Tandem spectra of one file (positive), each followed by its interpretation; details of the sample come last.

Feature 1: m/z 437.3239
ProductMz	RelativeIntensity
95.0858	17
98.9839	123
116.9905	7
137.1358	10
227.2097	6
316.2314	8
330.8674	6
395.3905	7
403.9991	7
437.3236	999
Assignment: Tentative composition C24H46NaO5+. This ion alone may not settle the call. Estimated probability 0.68. Observed at 7.7 min.
Peak assignments: 95.0858 = C7H11+; 437.3236 = precursor

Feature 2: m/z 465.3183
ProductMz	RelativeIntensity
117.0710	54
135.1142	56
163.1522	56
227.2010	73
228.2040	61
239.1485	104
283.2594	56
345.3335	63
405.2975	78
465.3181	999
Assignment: Tentative composition C25H46NaO6+. A better scan would help confirm this. Observed at 7.8 min.

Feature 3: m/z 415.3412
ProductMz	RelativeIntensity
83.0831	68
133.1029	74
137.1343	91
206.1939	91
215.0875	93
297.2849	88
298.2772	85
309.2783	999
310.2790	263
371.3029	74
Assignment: Tentatively 2-[2-(2-hydroxyethoxy)ethoxy]ethyl (Z)-octadec-9-enoate, CCCCCCCCC=CCCCCCCCC(=O)OCCOCCOCCO or a related isomer (C24H46O5, [M+H]+). Likely class: Fatty Acyls. A better scan would help confirm this. Estimated probability 0.55. Observed at 7.8 min.
Peak assignments: 309.2783 = C20H37O2+ loss of C4H10O3
Candidates for C24H46O5 [M+H]+, with the chance of each: 0.55 2-[2-(2-hydroxyethoxy)ethoxy]ethyl (Z)-octadec-9-enoate, CCCCCCCCC=CCCCCCCCC(=O)OCCOCCOCCO; 0.45 none of these

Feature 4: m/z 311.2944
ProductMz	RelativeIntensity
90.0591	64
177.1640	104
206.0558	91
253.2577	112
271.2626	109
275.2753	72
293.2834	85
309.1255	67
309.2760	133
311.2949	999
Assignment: C20H39O2+; most likely C20H38O2 as [M+H]+. No structure assigned. Observed at 7.9 min.

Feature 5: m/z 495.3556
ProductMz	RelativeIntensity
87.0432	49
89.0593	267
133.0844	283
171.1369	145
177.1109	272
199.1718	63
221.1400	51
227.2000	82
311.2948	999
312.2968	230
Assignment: Tentative composition C24H52N2O6P+. A better scan would help confirm this. Estimated probability 0.81. Observed at 7.9 min.
Peak assignments: 87.0432 = C4H7O2+; 171.1369 = C10H19O2+; 227.2000 = C14H27O2+; 311.2948 = C20H39O2+ loss of C4H13N2O4P

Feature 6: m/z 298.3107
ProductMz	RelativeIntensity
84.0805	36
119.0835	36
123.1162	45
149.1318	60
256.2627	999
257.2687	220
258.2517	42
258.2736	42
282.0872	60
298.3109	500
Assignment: C19H40NO+; most likely C19H39NO as [M+H]+. No structure assigned. Estimated probability 0.86. Observed at 7.9 min.
Peak assignments: 123.1162 = C9H15+ loss of C10H25NO; 149.1318 = C11H17+ loss of C8H23NO; 256.2627 = C16H34NO+ loss of C3H6; 298.3109 = precursor

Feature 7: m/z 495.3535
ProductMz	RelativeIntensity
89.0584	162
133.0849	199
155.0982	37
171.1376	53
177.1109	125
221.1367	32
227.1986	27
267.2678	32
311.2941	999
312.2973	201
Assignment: Tentative composition C24H52N2O6P+. A better scan would help confirm this. Estimated probability 0.77. Observed at 7.9 min.
Peak assignments: 171.1376 = C10H19O2+; 311.2941 = C20H39O2+ loss of C4H13N2O4P

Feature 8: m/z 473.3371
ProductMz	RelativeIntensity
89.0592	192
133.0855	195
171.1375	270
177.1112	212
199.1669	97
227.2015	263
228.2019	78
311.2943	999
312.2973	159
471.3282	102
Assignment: Tentative composition C28H45N2O4+. A better scan would help confirm this. Estimated probability 0.82. Observed at 7.9 min.
Peak assignments: 171.1375 = C10H19O2+; 227.2015 = C14H27O2+; 311.2943 = C20H39O2+ loss of C8H6N2O2

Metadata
Sample origin: Homo sapiens
Instrument: maXis
Study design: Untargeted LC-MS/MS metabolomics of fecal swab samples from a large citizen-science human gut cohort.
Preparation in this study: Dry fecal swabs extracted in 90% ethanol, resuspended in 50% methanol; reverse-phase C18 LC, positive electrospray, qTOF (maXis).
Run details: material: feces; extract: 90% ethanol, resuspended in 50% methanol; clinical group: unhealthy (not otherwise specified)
Dataset: AmericanGut3K dataset
Accession: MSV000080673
